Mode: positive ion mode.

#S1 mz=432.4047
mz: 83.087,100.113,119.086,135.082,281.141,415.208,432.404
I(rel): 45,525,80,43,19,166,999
label: -,C6H14N+,C9H11+,-,-,-,precursor
Which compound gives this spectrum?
Best ion formula, uncertain: C25H54NO4+. Retention time: 2.2 min.

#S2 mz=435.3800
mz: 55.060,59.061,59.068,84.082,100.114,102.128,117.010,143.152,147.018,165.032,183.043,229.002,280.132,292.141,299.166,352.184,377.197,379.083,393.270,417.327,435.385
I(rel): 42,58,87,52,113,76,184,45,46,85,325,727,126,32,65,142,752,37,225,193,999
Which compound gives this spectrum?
Fragments with one fitting formula: 102.128 C6H16N+, 84.082 C5H10N+, 59.061 C2H7N2+. Retention time: 2.2 min.

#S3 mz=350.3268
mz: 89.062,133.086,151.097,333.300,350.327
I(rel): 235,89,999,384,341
label: -,-,C6H15O4+,C19H41O4+ (NH3 lost),precursor
What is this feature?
[M+NH4]+ of C19H40O4; a weak lead is 2-[2-(2-tridecoxyethoxy)ethoxy]ethanol, CCCCCCCCCCCCCOCCOCCOCCO or something close to it. Class: Organooxygen compounds. Retention time: 2.3 min.
Chance of each structure for C19H40O4 [M+NH4]+: 2-[2-(2-tridecoxyethoxy)ethoxy]ethanol, CCCCCCCCCCCCCOCCOCCOCCO, p=51%; none of these, p=49%

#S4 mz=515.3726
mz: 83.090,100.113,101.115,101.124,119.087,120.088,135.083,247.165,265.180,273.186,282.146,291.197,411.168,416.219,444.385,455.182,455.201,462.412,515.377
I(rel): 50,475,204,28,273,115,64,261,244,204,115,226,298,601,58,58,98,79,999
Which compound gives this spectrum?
Best ion formula, uncertain: C30H52NaO5+. This scan alone may not settle the call. Retention time: 2.3 min.

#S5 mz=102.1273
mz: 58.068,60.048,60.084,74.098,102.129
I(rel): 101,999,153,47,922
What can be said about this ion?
Best ion formula, uncertain: C6H16N+. Retention time: 2.3 min.

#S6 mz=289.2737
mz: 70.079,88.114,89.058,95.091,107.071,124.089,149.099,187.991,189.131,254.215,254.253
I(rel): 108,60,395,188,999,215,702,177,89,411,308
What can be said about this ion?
Best ion formula, uncertain: C17H37O3+. This scan alone may not settle the call. Retention time: 2.3 min.

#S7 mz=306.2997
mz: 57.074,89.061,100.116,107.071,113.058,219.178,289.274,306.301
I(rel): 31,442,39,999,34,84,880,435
label: -,-,-,C4H11O3+,-,-,C17H37O3+ (NH3 lost),precursor
Best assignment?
Best ion formula, uncertain: C17H40NO3+. Another ion of the same compound would help confirm this. Retention time: 2.3 min.

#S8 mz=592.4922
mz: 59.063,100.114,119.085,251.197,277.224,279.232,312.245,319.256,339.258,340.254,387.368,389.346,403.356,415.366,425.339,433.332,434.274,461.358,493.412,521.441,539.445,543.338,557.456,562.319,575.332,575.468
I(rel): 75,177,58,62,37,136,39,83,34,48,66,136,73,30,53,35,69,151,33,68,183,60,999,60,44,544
label: -,-,-,-,-,C18H31O2+,-,-,-,-,-,-,C27H47O2+,-,-,-,-,-,-,-,C36H59O3+ (2 H2O + NH3 lost),-,C36H61O4+ (H2O + NH3 lost),-,-,C36H63O5+ (NH3 lost)
Annotation?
The ion is C36H66NO5+. This scan alone may not settle the call. Retention time: 2.3 min.

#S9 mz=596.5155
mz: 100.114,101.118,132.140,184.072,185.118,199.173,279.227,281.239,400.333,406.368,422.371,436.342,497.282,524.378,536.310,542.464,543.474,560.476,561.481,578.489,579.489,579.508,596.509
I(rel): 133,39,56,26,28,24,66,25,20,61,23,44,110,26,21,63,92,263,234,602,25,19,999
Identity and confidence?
Best ion formula, uncertain: C36H68NO5+. The selected precursor is its M+2 isotope peak. Retention time: 2.3 min.

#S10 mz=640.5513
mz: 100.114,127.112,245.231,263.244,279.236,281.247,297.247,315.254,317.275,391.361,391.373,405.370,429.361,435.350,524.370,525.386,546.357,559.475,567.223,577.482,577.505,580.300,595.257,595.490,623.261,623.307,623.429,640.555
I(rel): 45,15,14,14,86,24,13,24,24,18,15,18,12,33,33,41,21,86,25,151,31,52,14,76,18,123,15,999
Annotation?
Best ion formula, uncertain: C38H74NO6+. Retention time: 2.3 min.

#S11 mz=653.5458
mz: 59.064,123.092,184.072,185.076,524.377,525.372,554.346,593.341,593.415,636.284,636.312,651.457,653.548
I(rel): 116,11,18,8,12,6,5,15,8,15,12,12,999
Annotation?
The ion is C38H73N2O6+. Another ion of the same compound would help confirm this. Retention time: 2.3 min.

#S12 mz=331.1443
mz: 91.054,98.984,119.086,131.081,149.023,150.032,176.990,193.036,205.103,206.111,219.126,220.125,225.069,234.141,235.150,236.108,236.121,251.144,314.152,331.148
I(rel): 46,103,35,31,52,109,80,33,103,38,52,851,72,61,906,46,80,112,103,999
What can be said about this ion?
Fragments with one fitting formula: 91.054 C7H7+. Tentative formulas, best first: C18H20FN2O3+ (score 0.14, explains 76%). Retention time: 2.3 min.

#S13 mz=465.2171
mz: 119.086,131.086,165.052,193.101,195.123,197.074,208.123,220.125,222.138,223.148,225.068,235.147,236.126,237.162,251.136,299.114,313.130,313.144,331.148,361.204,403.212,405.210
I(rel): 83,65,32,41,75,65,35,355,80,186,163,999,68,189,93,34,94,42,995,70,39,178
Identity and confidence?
Fragments with one fitting formula: 131.086 C10H11+, 119.086 C9H11+. Retention time: 2.4 min.

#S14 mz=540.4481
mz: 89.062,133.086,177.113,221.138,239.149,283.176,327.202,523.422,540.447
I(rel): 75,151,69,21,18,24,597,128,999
label: -,-,-,-,-,-,C14H31O8+,C28H59O8+ (NH3 lost),precursor
What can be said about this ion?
Ion C28H62NO8+, likely [M+NH4]+ of C28H58O8; structure open. Retention time: 2.4 min.
Chance of each structure for C28H58O8 [M+NH4]+: CCCCCCCCCCCCCCOCCOCCOCCOCCOCCOCCOCCO, p=26%; CCCCCCCCCCCCC(C)OCCOCCOCCOCCOCCOCCOCCO (in silico), p=6%; none of these, p=68%

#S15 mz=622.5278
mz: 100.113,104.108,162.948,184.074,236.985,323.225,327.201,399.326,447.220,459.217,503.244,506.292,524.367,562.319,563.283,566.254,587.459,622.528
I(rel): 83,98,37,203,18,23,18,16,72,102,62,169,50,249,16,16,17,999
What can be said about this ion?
Fragments with one fitting formula: 104.108 C5H14NO+, 100.113 C6H14N+. Retention time: 2.4 min.

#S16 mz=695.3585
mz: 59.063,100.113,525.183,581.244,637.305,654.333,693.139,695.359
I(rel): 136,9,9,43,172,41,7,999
label: -,C6H14N+,C25H35O8P2+,C29H43O8P2+,C33H51O8P2+ (C2H6N2 lost),C33H54NO8P2+ (C2H3N lost),-,precursor
What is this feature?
Best ion formula, uncertain: C35H57N2O8P2+. Another ion of the same compound would help confirm this. Retention time: 2.5 min.

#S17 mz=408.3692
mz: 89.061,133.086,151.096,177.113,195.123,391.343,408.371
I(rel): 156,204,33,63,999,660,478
label: -,-,-,-,C8H19O5+,C22H47O5+ (NH3 lost),precursor
Which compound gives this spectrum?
[M+NH4]+ of C22H46O5; a weak lead is 2-[2-[2-(2-tetradecoxyethoxy)ethoxy]ethoxy]ethanol, CCCCCCCCCCCCCCOCCOCCOCCOCCO or something close to it. Class: Organooxygen compounds. Retention time: 2.5 min.
Chance of each structure for C22H46O5 [M+NH4]+: 2-[2-[2-(2-tetradecoxyethoxy)ethoxy]ethoxy]ethanol, CCCCCCCCCCCCCCOCCOCCOCCOCCO, p=51%; none of these, p=49%

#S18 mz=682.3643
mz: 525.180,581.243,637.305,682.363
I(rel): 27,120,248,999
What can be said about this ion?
Losses from the precursor: C2H7N to 637.305. Tentative formulas, best first: C31H56NO15+ (score 0.58, explains 94%). If C31H56NO15+: fragment formulas: 637.305 C29H49O15+, 581.243 C25H41O15+, 525.180 C21H33O15+. Retention time: 2.5 min.

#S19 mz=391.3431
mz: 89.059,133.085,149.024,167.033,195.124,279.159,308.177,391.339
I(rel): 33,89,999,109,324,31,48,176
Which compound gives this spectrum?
The ion is C22H47O5+. This scan alone may not settle the call. Retention time: 2.6 min.

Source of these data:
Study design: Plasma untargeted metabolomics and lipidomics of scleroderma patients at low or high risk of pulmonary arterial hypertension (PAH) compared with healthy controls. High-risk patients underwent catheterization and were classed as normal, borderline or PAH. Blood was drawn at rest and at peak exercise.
Run type: pooled QC
Method: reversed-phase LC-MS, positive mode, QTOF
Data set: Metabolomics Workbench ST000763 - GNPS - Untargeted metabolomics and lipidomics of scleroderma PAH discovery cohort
